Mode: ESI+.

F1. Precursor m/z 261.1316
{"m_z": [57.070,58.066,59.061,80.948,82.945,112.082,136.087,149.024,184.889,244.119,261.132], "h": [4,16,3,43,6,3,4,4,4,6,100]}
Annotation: Composition C10H22NaO6+; not identified further. Another ion of the same compound would help confirm this. It comes off at 5.2 min.

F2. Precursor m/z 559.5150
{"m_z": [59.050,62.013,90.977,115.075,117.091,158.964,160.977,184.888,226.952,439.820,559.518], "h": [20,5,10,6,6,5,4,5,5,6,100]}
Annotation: Likely inorganic or metal-containing ion. A better scan would help confirm this. It comes off at 5.0 min.

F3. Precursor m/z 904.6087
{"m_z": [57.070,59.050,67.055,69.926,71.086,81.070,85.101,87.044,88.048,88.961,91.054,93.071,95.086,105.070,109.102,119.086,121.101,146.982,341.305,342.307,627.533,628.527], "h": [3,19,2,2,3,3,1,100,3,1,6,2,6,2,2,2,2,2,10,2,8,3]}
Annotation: Fragments with one fitting formula: 95.086 C7H11+, 91.054 C7H7+, 87.044 C4H7O2+, 59.050 C3H7O+. It comes off at 4.9 min.

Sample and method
MS platform: Q Exactive
Run type: blank
Method: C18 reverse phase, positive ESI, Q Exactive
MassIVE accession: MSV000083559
